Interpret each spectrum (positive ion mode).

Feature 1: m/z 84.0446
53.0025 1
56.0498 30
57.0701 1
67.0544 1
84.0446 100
Ion C4H6NO+, likely [M+H]+ of C4H5NO; structure open. A better scan would help confirm this. Estimated probability 0.75. RT 3.1 min.
Peaks: m/z 56.0498 C3H6N+ (CO lost); m/z 84.0446 C4H6NO+ (precursor)

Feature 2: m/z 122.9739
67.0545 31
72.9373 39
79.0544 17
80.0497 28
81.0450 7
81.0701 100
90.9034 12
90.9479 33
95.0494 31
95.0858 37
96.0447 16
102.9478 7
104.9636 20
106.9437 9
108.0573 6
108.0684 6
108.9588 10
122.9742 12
Losses from the precursor: H2O to 104.9636, CH4O to 90.9479. RT 3.0 min.

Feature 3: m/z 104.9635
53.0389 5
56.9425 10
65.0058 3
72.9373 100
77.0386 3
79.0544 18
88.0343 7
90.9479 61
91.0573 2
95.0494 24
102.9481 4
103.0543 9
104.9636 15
Likely iron adduct ion: FeCH5O2+. Estimated probability 0.97. RT 3.0 min.

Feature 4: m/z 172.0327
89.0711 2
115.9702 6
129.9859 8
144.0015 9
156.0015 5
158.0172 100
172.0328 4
Likely metal adduct ion. Estimated probability 0.56. RT 3.0 min.

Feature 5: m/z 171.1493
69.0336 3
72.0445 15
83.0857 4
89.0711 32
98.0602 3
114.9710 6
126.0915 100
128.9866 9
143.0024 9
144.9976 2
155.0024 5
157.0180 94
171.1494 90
Tentatively 3-Cyclohexyl-1,1-dimethylurea, CN(C)C(=O)NC1CCCCC1 or a related isomer (C9H18N2O, [M+H]+). Estimated probability 0.60. RT 3.1 min.
Chance of each structure for C9H18N2O [M+H]+: 0.49 3-Cyclohexyl-1,1-dimethylurea, CN(C)C(=O)NC1CCCCC1; 0.51 other
Peaks: m/z 72.0445 C3H6NO+ (C6H13N lost); m/z 89.0711 C3H9N2O+ (C6H10 lost); m/z 126.0915 C7H12NO+ (C2H7N lost); m/z 171.1494 C9H19N2O+ (precursor)

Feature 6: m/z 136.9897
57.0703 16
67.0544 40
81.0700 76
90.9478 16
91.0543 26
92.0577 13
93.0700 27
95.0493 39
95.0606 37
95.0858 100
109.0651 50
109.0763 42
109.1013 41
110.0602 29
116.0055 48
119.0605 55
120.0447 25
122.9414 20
Losses from the precursor: C2H6O to 90.9478. RT 3.1 min.

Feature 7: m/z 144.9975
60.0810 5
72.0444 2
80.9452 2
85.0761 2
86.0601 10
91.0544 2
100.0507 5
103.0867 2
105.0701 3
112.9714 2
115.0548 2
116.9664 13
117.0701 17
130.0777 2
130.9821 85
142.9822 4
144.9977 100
Likely inorganic or metal-containing ion. Estimated probability 0.80. RT 3.0 min.

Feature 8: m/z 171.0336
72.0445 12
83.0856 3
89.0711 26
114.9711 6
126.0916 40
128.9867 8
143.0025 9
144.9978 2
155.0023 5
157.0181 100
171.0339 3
Likely calcium adduct ion: CaC7H10NNa+. Estimated probability 0.67. RT 3.0 min.

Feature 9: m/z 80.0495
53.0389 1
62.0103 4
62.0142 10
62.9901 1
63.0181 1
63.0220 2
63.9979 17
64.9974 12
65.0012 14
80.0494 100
Best ion formula, uncertain: C5H6N+. RT 2.9 min.

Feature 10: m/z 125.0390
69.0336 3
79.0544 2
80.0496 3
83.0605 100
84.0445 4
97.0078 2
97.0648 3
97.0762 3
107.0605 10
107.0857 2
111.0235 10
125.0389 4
No annotation. RT 3.0 min.

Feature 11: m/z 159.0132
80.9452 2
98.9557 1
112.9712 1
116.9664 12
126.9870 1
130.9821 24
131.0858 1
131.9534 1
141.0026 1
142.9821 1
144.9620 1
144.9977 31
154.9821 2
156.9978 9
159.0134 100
Losses from the precursor: C2H4 to 130.9821, C3H6 to 116.9664. RT 3.0 min.

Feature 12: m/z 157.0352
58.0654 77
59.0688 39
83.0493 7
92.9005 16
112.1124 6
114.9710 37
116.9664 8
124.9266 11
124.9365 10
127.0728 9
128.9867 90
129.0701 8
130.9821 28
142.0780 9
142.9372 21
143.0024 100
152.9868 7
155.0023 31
Best ion formula, uncertain: C4H13O2S2+. Another ion of the same compound would help confirm this. RT 3.1 min.

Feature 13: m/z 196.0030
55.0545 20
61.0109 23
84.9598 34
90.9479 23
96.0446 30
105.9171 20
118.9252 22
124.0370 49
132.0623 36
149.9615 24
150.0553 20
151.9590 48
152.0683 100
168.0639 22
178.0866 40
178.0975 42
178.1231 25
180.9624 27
Likely inorganic or metal-containing ion. Estimated probability 0.80. RT 3.0 min.

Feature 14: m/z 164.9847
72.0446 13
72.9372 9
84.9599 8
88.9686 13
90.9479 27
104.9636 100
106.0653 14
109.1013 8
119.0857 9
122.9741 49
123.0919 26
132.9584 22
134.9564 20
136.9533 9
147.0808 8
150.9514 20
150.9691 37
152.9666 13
Likely iron adduct ion: FeC3H9O4+. Estimated probability 0.97. RT 3.0 min.

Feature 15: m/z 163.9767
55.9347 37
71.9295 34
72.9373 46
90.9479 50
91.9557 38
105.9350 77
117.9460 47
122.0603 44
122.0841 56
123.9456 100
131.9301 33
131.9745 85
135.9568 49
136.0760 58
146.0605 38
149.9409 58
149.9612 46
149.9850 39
Likely inorganic or metal-containing ion. Estimated probability 0.80. RT 3.0 min.

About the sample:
Instrument: Q Exactive HF
Setting: river, Luxembourg monitoring
Material: river surface water
Extract: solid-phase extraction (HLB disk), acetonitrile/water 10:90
Method: LC-HRMS Q Exactive HF, positive mode
Data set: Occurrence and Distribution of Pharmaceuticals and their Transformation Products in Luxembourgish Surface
